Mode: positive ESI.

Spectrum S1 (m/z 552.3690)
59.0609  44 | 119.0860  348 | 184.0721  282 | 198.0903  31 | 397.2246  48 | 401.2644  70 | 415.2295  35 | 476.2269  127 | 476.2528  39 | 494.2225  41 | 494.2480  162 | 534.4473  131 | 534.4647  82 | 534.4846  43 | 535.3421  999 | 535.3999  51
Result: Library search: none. No confident formula. Mass differences fit NH3 to 535.3421. Low-mass fragments fit 119.0860 C9H11+. RT = 185 s

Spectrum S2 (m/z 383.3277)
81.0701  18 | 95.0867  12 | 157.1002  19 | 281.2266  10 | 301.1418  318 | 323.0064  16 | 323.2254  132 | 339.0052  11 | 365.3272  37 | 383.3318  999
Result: Best ion formula, uncertain: C27H43O+. This spectrum alone may not be enough to confirm it. RT = 202 s

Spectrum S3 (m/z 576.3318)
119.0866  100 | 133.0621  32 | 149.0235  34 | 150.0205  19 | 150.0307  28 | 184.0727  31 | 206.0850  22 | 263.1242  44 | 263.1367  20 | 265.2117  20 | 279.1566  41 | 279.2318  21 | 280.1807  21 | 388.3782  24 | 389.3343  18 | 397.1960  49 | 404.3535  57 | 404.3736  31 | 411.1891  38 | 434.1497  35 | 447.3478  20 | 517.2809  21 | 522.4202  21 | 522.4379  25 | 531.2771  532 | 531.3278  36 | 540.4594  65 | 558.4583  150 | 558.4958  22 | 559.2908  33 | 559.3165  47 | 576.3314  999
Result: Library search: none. No confident formula. Mass differences fit C2H7N to 531.2771. Low-mass fragments fit 119.0866 C9H11+. RT = 167 s

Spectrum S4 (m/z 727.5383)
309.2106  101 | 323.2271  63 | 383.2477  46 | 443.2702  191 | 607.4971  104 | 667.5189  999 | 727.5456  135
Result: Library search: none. Ranked ion formulas (unconfirmed): C38H81O8P2+ (score 0.21, explains 100%). Mass differences fit C2H4O2 to 667.5189. RT = 194 s

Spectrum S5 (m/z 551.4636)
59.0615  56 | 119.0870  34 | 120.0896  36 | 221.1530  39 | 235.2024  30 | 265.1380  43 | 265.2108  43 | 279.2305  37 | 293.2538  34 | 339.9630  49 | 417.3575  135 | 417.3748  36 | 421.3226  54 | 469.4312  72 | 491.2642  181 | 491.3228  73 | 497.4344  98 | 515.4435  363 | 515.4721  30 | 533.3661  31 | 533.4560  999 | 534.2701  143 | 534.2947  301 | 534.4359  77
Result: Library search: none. No confident formula. Mass differences fit H2O to 533.4560, 2 H2O to 515.4435. Low-mass fragments fit 59.0615 C2H7N2+. RT = 175 s

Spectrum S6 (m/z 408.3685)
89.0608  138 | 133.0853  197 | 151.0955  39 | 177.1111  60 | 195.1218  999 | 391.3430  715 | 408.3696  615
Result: Tentatively 2-[2-[2-(2-tetradecoxyethoxy)ethoxy]ethoxy]ethanol, CCCCCCCCCCCCCCOCCOCCOCCOCCO or a related isomer (C22H46O5, [M+NH4]+). Likely class: Organooxygen compounds. RT = 153 s.
Peak formulas, by exact mass: 195.1218 = C8H19O5+; 391.3430 = C22H47O5+; 408.3696 = C22H50NO5+ (precursor)
Possible structures for C22H46O5 [M+NH4]+ (probability): 2-[2-[2-(2-tetradecoxyethoxy)ethoxy]ethoxy]ethanol, CCCCCCCCCCCCCCOCCOCCOCCOCCO, p=51%; other, p=49%

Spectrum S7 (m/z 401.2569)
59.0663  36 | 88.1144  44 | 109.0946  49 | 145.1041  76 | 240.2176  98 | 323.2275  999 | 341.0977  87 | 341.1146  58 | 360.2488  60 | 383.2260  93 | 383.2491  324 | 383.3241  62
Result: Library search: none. Ranked ion formulas (unconfirmed): C19H37N4O3S+ (score 0.12, explains 54%). RT = 192 s

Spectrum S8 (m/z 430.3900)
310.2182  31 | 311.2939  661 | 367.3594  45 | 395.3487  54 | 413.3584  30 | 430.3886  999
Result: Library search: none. Ranked ion formulas (unconfirmed): C25H52NO4+ (score 0.55, explains 42%). Assuming C25H52NO4+: assigned ions: 367.3594 C24H47O2+, 311.2939 C20H39O2+. RT = 154 s

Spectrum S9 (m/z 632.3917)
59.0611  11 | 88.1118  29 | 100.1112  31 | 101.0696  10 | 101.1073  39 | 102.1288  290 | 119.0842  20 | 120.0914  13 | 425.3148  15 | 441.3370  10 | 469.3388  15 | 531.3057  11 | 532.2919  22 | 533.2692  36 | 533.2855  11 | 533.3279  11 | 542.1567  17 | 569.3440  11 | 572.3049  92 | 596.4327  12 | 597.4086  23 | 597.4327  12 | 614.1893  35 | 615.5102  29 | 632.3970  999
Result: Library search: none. No confident formula. Low-mass fragments fit 102.1288 C6H16N+, 101.1073 C5H13N2+, 100.1112 C6H14N+, 88.1118 C5H14N+. RT = 169 s

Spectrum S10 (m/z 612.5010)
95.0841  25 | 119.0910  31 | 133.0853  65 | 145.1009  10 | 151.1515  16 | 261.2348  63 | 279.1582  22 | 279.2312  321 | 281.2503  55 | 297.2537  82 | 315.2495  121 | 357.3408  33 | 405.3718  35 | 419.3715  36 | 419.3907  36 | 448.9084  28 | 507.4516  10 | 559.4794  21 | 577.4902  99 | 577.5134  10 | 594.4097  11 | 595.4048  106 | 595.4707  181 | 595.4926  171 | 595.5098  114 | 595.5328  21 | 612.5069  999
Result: Best ion formula, uncertain: C32H70NO9+. A better scan would help confirm this. RT = 203 s

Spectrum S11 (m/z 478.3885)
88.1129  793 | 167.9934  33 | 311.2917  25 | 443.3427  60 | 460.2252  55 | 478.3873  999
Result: The ion is C29H52NO4+. A better scan would help confirm this. RT = 184 s.
Peak formulas, by exact mass: 88.1129 = C5H14N+; 478.3873 = C29H52NO4+ (precursor)

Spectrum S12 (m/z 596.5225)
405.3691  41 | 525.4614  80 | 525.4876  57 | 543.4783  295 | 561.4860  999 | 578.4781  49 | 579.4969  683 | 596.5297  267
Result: Best ion formula, uncertain: C36H70NO5+. RT = 205 s.
Peak formulas, by exact mass: 525.4876 = C33H65O4+; 543.4783 = C36H63O3+; 561.4860 = C36H65O4+; 579.4969 = C36H67O5+; 596.5297 = C36H70NO5+ (precursor)

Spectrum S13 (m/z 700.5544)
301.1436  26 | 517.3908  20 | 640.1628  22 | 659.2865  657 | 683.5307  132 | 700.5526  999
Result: Best ion formula, uncertain: C36H78NO11+. RT = 196 s

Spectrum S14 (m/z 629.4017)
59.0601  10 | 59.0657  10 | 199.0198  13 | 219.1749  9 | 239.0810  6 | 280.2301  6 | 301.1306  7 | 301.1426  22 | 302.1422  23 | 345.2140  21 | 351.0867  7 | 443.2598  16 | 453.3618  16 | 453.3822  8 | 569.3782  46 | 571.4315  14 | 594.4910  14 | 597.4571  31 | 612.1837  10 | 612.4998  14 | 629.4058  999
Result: Best ion formula, uncertain: C35H58NaO8+. RT = 196 s

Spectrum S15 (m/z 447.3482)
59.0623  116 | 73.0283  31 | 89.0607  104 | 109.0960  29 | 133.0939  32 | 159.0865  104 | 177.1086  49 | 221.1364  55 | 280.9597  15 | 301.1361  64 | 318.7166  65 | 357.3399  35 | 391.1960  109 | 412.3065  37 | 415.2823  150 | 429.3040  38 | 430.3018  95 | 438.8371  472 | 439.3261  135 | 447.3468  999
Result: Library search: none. No confident formula. Low-mass fragments fit 89.0607 C4H9O2+, 73.0283 C3H5O2+. Commonly read as 89.0607 (polyethylene glycol unit), though other structures fit. RT = 179 s

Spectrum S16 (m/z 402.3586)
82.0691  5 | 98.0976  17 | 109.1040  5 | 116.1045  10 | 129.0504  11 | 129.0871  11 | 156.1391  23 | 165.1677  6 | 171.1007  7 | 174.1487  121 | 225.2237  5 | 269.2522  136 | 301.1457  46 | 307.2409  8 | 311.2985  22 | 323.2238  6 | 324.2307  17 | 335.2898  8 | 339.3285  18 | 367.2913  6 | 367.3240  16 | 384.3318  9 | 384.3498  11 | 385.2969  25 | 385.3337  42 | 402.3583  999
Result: Best ion formula, uncertain: C23H48NO4+. A better scan would help confirm this. RT = 188 s

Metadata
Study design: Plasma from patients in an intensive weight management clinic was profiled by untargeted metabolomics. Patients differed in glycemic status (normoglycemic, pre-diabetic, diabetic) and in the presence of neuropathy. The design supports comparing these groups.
This injection: run type: pooled QC; method: reversed-phase LC-MS QTOF positive mode
Data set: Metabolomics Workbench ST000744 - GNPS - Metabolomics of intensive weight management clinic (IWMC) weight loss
